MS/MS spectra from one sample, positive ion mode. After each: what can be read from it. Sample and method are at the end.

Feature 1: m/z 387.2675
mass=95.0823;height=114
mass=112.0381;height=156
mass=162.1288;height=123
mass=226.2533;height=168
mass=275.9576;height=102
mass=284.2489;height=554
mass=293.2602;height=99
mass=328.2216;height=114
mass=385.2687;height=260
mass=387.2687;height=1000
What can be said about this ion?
No confident match or formula. Retention time: 8.8 min.

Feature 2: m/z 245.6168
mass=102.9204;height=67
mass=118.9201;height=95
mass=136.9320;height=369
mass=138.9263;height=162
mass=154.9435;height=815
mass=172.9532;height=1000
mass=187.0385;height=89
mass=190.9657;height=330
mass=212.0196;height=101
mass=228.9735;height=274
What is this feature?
Likely inorganic or metal-containing ion. Retention time: 6.6 min.

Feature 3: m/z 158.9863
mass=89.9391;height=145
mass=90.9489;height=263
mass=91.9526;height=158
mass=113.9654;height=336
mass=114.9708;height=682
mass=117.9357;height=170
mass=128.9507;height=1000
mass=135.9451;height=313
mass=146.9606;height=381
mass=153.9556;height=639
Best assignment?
Likely inorganic or metal-containing ion. Retention time: 15.0 min.

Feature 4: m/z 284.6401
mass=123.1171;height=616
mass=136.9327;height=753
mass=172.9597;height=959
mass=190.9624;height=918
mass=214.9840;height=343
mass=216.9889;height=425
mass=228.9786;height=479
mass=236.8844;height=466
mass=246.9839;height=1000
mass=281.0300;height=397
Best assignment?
Likely inorganic or metal-containing ion. Retention time: 7.6 min.

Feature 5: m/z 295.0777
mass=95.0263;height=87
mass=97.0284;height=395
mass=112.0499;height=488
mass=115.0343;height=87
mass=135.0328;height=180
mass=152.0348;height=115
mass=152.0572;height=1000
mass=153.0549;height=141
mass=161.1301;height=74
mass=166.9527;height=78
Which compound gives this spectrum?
Low-mass fragments fit 153.0549 C8H9O3+, 97.0284 C5H5O2+. Retention time: 1.1 min.

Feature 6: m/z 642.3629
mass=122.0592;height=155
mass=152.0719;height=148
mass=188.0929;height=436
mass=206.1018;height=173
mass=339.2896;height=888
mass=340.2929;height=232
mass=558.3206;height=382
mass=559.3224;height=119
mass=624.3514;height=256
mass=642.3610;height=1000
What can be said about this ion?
Precursor loses H2O to 624.3514. Retention time: 7.2 min.

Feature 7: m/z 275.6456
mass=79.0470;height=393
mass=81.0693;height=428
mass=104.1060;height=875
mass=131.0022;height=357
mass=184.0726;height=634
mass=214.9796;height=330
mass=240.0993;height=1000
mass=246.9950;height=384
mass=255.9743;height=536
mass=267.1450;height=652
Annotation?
No annotation. Retention time: 6.6 min.

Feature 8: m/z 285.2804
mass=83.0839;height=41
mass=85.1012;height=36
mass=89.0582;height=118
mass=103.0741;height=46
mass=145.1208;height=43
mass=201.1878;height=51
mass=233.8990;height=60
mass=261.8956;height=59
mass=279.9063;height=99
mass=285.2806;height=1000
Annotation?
Composition C18H37O2+; not identified further. This scan alone may not settle the call. Retention time: 11.0 min.

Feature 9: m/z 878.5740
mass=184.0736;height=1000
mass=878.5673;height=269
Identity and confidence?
Tentative composition C52H81NO8P+. Likely class: Glycerophospholipids. Retention time: 12.1 min.

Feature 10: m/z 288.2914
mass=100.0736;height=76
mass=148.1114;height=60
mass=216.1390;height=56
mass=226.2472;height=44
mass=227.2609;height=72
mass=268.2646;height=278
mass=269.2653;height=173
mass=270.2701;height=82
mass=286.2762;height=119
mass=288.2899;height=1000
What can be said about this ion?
Tentative composition C17H38NO2+. This scan alone may not settle the call. Retention time: 5.9 min.

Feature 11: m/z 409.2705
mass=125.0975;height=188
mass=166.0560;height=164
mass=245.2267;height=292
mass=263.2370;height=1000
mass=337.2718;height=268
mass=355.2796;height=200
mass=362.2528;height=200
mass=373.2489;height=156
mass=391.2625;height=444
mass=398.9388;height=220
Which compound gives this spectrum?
Precursor loses 2 H2O to 373.2489. Retention time: 7.7 min.

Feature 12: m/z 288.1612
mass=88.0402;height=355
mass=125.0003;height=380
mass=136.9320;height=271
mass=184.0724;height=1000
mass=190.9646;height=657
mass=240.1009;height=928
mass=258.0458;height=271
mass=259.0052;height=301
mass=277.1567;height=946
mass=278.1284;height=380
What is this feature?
No annotation. Retention time: 7.1 min.

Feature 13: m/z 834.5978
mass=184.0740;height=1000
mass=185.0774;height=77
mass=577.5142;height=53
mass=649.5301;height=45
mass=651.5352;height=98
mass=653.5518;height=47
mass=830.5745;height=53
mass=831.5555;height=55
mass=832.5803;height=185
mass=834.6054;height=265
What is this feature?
Likely the lipid PC 40:6 (C48H84NO8P, [M+H]+). Retention time: 12.0 min.

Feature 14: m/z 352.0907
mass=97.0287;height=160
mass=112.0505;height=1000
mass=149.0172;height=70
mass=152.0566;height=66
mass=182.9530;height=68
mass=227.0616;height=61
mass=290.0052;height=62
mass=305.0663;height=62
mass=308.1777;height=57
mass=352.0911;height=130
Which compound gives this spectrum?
Low-mass fragments fit 112.0505 C4H6N3O+, 97.0287 C5H5O2+. Retention time: 0.9 min.

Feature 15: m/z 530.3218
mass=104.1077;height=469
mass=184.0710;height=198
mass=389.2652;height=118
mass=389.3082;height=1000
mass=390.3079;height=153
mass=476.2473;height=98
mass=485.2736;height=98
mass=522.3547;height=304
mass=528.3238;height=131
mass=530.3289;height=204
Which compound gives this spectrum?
Low-mass fragments fit 104.1077 C5H14NO+. Commonly read as 104.1077 (choline), though other structures fit. Retention time: 7.5 min.

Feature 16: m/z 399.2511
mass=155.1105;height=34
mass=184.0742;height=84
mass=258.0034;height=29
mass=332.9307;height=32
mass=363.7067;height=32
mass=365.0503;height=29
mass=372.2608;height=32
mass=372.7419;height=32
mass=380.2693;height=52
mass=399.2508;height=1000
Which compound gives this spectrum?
Not annotated. Retention time: 8.2 min.

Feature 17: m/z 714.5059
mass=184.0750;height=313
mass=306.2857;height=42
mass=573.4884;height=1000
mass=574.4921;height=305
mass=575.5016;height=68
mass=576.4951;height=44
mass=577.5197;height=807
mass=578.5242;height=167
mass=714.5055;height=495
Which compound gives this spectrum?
Precursor loses C2H8NO4P to 573.4884. Composition C39H73NO8P+; not identified further. Likely class: Glycerophospholipids. This scan alone may not settle the call. Retention time: 12.3 min.

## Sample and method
Species: Mus musculus
Acquired on: maXis
Preparation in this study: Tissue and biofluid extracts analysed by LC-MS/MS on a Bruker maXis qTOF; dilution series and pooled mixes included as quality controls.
Material: fetal intestine
Treatment: poly I:C, Streptococcus
Study: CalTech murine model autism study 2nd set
